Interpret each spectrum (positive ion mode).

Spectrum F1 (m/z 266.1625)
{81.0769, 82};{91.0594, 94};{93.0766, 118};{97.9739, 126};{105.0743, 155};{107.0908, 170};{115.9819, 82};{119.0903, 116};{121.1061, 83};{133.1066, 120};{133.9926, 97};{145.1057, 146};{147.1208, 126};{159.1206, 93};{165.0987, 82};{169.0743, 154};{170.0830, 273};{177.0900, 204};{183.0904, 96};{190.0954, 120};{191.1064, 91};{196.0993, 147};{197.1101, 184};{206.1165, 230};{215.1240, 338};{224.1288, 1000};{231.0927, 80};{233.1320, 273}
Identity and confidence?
No confident formula. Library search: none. RT = 5.5 min

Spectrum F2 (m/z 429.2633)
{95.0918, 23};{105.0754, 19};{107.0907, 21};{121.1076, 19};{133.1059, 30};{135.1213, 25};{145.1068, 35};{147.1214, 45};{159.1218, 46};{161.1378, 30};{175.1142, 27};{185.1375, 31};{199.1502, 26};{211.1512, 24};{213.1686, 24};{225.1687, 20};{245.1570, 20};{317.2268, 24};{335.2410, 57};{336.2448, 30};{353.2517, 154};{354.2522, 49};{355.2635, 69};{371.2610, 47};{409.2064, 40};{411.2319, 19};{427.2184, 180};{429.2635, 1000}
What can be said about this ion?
Precursor loses C2H2O3 to 355.2635. The ion is C24H38NaO5+. This scan alone may not settle the call. RT = 5.1 min

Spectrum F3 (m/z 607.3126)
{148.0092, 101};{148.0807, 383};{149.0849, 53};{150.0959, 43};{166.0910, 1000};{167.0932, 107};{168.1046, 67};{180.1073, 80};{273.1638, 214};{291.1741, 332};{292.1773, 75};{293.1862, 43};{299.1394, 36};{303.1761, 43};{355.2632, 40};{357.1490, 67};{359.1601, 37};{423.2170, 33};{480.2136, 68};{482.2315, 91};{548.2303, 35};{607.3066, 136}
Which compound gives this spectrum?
Fragments: 482.2315 C26H32N3O6+, 480.2136 C26H30N3O6+, 303.1761 C22H23O+, 293.1862 C16H25N2O3+, 273.1638 C21H21+. C33H43N4O7+; most likely C33H42N4O7 as [M+H]+. No structure assigned. RT = 5.0 min

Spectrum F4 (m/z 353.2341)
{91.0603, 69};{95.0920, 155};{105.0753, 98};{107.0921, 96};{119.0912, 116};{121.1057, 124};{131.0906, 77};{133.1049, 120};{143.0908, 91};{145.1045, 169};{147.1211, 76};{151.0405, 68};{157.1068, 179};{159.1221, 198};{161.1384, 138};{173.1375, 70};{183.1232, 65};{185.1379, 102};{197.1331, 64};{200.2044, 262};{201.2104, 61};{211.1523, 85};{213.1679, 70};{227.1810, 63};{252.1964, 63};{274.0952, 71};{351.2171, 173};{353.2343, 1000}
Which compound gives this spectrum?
Ion formula probably C20H33O5+. Some main peaks are unassigned, so the spectrum may be mixed. RT = 4.9 min

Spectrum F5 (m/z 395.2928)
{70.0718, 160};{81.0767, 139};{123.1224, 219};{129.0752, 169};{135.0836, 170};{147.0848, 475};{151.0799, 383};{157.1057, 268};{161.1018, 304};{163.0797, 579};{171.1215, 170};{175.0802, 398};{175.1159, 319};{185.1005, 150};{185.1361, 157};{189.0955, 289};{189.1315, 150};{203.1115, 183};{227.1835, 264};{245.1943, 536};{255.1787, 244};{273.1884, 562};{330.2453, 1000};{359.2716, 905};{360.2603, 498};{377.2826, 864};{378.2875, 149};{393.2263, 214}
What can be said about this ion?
Precursor loses H2O to 377.2826, 2 H2O to 359.2716. The ion is C22H39N2O4+. This scan alone may not settle the call. Some main peaks are unassigned, so the spectrum may be mixed. RT = 4.9 min

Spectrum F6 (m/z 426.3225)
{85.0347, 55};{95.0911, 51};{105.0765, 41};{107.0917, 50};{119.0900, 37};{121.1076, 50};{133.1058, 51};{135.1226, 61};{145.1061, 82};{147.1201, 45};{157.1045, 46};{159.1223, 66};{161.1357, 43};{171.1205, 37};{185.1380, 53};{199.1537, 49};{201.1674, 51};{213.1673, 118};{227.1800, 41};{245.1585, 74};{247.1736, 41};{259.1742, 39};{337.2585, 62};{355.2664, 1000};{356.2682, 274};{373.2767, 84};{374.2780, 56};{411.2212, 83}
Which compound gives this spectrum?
[M+NH4]+ of C24H40O5; probably cholic acid, CC(CCC(=O)O)C1CCC2C3C(O)CC4CC(O)CCC4(C)C3CC(O)C12C or a near isomer. Class: Steroids and steroid derivatives. This scan alone may not settle the call. Confidence 0.72. RT = 5.5 min.
Chance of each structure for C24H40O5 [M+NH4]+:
  cholic acid, CC(CCC(=O)O)C1CCC2C3C(O)CC4CC(O)CCC4(C)C3CC(O)C12C (10%)
  1,3,12-Trihydroxycholan-24-oic acid, CC(CCC(=O)O)C1CCC2C3CCC4CC(O)CC(O)C4(C)C3CC(O)C12C (5%)
  CC(CCC(=O)O)C1CC(O)C2C3CCC4CC(O)CCC4(C)C3C(O)CC12C (3%)
  other (82%)

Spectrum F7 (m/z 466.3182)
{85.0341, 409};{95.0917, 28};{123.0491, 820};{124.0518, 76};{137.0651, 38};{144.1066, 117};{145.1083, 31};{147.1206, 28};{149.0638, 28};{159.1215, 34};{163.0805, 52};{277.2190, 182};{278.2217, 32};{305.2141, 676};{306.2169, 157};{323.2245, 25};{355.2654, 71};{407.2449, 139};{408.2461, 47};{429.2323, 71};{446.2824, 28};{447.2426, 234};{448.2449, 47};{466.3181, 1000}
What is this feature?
Precursor loses C3H9N to 407.2449. Assigned ions: 407.2449 C23H35O6+, 355.2654 C24H35O2+, 305.2141 C19H29O3+, 277.2190 C18H29O2+. The ion is C26H44NO6+. RT = 5.2 min

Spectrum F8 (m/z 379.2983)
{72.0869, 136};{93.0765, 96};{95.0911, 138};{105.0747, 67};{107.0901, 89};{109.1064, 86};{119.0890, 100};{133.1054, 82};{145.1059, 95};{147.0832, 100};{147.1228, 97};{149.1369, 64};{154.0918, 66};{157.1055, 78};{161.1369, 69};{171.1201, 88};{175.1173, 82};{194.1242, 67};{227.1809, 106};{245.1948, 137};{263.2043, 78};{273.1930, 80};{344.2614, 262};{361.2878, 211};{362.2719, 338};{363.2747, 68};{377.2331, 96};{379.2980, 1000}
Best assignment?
Precursor loses NH3 to 362.2719, H2O to 361.2878, H2O + NH3 to 344.2614. Fragments: 362.2719 C22H36NO3+, 361.2878 C22H37N2O2+, 344.2614 C22H34NO2+. Ion formula probably C22H39N2O3+. RT = 4.9 min

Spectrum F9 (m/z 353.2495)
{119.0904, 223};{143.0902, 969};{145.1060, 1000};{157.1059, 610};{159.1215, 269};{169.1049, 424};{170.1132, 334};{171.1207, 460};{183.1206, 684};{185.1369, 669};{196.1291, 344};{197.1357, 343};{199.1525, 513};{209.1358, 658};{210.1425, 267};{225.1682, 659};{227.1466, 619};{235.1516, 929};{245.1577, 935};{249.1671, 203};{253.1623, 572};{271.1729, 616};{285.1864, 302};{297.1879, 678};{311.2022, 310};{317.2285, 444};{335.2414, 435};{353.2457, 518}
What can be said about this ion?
Precursor loses 2 H2O to 317.2285, C3H6 to 311.2022, C4H8 to 297.1879, C5H8 to 285.1864. No confident formula. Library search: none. RT = 5.1 min

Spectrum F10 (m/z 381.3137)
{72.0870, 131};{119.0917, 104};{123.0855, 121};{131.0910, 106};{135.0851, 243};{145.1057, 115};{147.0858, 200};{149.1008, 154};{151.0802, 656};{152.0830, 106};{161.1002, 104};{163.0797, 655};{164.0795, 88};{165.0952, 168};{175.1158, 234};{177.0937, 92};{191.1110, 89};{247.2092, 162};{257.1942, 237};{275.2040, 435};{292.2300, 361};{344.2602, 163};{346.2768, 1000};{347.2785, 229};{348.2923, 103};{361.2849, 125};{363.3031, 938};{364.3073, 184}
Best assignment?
Precursor loses H2O to 363.3031, H2O + NH3 to 346.2768. Ion formula probably C22H41N2O3+. This scan alone may not settle the call. Some main peaks are unassigned, so the spectrum may be mixed. RT = 5.3 min

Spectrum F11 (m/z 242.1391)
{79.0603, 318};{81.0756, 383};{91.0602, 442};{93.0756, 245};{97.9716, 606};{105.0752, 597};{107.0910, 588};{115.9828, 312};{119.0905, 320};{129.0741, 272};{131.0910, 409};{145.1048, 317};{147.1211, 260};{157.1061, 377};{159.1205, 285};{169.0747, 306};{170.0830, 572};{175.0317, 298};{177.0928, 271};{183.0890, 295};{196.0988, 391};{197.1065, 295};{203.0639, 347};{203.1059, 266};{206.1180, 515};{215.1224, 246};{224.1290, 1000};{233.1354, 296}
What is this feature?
Precursor loses H2O to 224.1290, 2 H2O to 206.1180. Ion formula probably C12H20NO4+. This scan alone may not settle the call. Some main peaks are unassigned, so the spectrum may be mixed. RT = 5.4 min

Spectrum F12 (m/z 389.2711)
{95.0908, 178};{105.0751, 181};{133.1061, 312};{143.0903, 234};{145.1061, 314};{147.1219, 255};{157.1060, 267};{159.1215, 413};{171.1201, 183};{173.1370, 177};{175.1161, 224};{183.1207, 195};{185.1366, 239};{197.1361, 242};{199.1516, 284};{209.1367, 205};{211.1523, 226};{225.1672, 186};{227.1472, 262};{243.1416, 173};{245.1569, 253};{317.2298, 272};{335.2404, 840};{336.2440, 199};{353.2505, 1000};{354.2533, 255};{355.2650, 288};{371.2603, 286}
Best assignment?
Precursor loses H2O to 371.2603, 2 H2O to 353.2505, 3 H2O to 335.2404. The ion is C24H37O4+. This scan alone may not settle the call. Some main peaks are unassigned, so the spectrum may be mixed. RT = 5.1 min

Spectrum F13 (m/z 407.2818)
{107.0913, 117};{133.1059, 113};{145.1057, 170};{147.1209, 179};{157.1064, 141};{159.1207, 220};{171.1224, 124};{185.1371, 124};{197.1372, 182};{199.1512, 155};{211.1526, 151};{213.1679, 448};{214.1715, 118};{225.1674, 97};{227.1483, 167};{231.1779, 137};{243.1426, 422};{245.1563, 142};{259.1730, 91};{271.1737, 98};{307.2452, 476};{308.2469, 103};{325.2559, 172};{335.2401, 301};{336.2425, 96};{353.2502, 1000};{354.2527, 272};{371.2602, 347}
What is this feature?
Precursor loses 2 H2O to 371.2602, 3 H2O to 353.2502. The ion is C24H39O5+. This scan alone may not settle the call. RT = 5.1 min

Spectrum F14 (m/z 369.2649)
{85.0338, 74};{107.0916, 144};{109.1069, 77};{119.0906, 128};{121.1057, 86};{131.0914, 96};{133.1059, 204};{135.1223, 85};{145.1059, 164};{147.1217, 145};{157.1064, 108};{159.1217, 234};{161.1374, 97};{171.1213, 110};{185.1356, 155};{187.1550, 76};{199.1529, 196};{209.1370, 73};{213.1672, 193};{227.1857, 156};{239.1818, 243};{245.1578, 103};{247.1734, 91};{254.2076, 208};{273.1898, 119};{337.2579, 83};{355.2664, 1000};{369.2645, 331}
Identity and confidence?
Ion formula probably C21H37O5+. This ion alone may not settle the call. Some main peaks are unassigned, so the spectrum may be mixed. RT = 5.5 min

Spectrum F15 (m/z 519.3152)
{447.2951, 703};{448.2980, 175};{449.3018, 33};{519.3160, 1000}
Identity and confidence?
C24H48NaO10+; most likely C24H48O10 as [M+Na]+. No structure assigned. Class: Carboxylic acids and derivatives. Confidence 0.85. RT = 5.2 min.
Chance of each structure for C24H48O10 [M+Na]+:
  CC(O)COC(C)COC(C)COC(C)COC(C)COC(C)COC(C)COCCC(=O)O (22%)
  CC(O)COC(C)COC(C)COC(C)COC(C)COC(C)COC(C)COC(C)C(=O)O (in silico) (4%)
  CCCCCCCOCCOCCOCCOCCOCCOCCOCCOCCC(=O)O (3%)
  CC(CO)OCC(C)OCC(C)OCC(C)OCC(C)OCC(C)OCC(C)OCCC(=O)O (in silico) (3%)
  other (68%)

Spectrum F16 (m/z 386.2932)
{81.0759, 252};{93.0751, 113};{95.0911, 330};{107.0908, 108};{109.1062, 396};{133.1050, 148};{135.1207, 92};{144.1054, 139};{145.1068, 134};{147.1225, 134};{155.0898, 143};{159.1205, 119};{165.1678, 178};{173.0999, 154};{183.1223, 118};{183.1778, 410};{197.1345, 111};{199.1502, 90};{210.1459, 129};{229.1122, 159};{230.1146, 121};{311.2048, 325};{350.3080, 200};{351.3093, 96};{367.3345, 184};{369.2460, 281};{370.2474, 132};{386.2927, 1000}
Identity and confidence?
Ion formula probably C21H40NO5+. This scan alone may not settle the call. Some main peaks are unassigned, so the spectrum may be mixed. RT = 5.5 min

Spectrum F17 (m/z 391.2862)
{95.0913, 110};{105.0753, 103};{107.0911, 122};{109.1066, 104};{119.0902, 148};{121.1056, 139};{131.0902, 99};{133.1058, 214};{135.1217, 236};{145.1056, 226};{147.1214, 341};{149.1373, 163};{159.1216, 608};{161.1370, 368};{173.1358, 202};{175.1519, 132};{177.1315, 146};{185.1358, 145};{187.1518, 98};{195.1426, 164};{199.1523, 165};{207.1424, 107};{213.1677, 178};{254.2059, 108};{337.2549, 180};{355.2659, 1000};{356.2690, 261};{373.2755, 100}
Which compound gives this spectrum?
Precursor loses 2 H2O to 355.2659, 3 H2O to 337.2549. The ion is C24H39O4+. This scan alone may not settle the call. Some main peaks are unassigned, so the spectrum may be mixed. RT = 5.0 min

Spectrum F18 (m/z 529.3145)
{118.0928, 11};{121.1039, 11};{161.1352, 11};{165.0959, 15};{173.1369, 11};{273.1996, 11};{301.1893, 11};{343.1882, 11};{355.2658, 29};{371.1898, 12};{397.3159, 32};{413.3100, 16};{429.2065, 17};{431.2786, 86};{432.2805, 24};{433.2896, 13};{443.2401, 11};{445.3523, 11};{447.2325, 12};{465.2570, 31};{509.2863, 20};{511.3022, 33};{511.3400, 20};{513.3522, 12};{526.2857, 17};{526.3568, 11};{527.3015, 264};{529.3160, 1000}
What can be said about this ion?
Precursor loses H2O to 511.3022. Ion formula probably C29H46NaO7+. This scan alone may not settle the call. RT = 5.5 min

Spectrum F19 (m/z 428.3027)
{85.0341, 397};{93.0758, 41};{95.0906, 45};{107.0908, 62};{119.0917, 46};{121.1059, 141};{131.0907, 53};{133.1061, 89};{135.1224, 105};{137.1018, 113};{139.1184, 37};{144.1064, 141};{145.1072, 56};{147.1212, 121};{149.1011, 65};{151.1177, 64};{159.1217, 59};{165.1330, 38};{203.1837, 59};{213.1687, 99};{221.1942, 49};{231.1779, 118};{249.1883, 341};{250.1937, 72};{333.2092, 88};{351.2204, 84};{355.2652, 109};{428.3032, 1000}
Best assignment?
Ion formula probably C23H42NO6+. This scan alone may not settle the call. Some main peaks are unassigned, so the spectrum may be mixed. RT = 5.1 min

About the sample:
Organism: Mus musculus
Mass spectrometer: impact
Study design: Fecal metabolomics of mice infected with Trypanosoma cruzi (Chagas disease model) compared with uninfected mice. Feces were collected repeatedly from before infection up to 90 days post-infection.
Material: feces
Health: Chagas disease (infected)
Method: LC-MS C18 positive ESI, maXis Impact
Extract: 50% methanol
Latitude and longitude as deposited: 32.84 N, 117.26 W
Infection phase: pre
Treatment: Trypanosoma cruzi infection (CL+Luc)
Time: day 0 post-infection
Tags: Chagas, fecal, Trypanosoma cruzi
Accession: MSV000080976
